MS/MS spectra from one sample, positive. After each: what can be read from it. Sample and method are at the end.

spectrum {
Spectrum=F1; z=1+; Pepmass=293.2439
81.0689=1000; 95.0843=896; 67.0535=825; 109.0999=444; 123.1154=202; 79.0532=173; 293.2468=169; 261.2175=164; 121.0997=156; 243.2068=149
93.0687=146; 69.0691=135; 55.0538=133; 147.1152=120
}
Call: Losses from the precursor: CH4O to 261.2175. By mass alone: 55.0538 C4H7+. Retention 7.9 min.

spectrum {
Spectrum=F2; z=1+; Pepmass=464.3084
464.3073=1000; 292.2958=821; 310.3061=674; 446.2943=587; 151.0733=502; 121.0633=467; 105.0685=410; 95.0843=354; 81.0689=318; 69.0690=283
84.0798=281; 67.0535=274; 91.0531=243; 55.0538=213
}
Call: By mass alone: 55.0538 C4H7+. Retention 7.7 min.

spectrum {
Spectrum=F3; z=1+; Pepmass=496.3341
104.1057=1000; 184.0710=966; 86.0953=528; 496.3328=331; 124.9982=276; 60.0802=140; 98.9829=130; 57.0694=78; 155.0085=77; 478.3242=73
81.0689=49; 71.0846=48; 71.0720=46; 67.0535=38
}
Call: By mass alone: 60.0802 C3H10N+, 57.0694 C4H9+. Retention 7.8 min.

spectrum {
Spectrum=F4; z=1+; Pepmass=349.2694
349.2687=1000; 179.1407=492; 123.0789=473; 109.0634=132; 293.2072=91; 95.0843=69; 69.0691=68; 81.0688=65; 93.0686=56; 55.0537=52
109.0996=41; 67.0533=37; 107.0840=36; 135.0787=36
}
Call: Losses from the precursor: C4H8 to 293.2072. By mass alone: 55.0537 C4H7+. Retention 7.7 min.

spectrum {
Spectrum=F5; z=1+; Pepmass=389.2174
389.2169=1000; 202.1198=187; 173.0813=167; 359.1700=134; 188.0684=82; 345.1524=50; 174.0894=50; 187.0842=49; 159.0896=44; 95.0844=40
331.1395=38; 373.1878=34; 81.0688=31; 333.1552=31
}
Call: Losses from the precursor: C4H8 to 333.1552. Ranked ion formulas (unconfirmed): C19H33O8+ (55% of fragment height). Retention 7.9 min.

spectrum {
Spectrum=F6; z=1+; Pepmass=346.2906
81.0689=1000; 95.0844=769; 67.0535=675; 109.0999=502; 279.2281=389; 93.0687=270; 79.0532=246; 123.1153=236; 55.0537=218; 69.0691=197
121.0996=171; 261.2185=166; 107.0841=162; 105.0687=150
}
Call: By mass alone: 55.0537 C4H7+. Retention 7.7 min.

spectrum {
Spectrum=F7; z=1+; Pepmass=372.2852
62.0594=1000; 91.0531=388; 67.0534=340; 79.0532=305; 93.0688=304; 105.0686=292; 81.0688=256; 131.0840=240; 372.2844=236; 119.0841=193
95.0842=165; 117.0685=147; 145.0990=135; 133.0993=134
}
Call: By mass alone: 62.0594 C2H8NO+. Retention 7.9 min.

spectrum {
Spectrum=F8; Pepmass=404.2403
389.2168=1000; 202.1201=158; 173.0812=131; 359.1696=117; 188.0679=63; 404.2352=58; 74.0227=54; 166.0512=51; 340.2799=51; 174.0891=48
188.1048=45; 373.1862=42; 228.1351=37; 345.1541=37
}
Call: Ranked ion formulas (unconfirmed): C18H34N3O7+ (75% of fragment height). Retention 7.9 min.

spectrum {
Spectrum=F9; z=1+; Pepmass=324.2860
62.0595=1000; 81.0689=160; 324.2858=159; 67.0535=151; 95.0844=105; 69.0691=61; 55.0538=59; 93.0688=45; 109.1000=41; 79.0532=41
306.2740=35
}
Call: By mass alone: 67.0535 C5H7+, 62.0595 C2H8NO+, 55.0538 C4H7+. Retention 7.9 min.

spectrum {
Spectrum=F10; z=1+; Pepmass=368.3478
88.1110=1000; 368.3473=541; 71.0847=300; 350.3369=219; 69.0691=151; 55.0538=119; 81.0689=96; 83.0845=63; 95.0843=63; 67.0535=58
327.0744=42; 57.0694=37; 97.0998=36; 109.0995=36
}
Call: Losses from the precursor: H2O to 350.3369. By mass alone: 55.0538 C4H7+. Retention 7.8 min.

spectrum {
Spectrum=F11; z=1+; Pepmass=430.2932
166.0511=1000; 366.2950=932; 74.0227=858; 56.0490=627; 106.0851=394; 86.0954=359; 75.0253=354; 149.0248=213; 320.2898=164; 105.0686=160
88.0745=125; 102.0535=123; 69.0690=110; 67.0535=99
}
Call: By mass alone: 56.0490 C3H6N+. Retention 7.9 min.

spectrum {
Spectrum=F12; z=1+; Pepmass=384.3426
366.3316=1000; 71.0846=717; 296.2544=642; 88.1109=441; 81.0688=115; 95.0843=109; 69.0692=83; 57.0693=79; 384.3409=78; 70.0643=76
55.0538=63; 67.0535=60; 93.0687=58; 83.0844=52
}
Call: Losses from the precursor: H2O to 366.3316. By mass alone: 69.0692 C5H9+, 57.0693 C4H9+, 55.0538 C4H7+. Retention 7.8 min.

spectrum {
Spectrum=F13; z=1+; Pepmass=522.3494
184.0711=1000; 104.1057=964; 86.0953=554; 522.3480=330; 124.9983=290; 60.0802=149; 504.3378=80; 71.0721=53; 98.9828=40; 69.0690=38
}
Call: Best ion formula, uncertain: C26H51NO7P+. What was isolated is the M+2 isotope of that ion. Retention 7.8 min.

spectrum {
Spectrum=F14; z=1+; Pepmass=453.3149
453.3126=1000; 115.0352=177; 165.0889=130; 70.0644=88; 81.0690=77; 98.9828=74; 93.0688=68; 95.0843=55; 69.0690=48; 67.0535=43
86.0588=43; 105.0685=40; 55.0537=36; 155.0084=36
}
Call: By mass alone: 70.0644 C4H8N+, 55.0537 C4H7+. Possible markers: 70.0644 (proline immonium). Retention 7.9 min.

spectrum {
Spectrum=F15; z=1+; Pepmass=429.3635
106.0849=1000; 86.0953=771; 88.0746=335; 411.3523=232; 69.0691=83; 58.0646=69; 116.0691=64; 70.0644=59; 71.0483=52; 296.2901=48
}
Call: Losses from the precursor: H2O to 411.3523. By mass alone: 58.0646 C3H8N+. Retention 7.8 min.

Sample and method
Source: Mus musculus
Acquired on: Q Exactive
Method: Q Exactive
Strain: C57BL/6J
Material: feces
Project: Hyperglycemic Gut Antibiotic Resilience
Tags: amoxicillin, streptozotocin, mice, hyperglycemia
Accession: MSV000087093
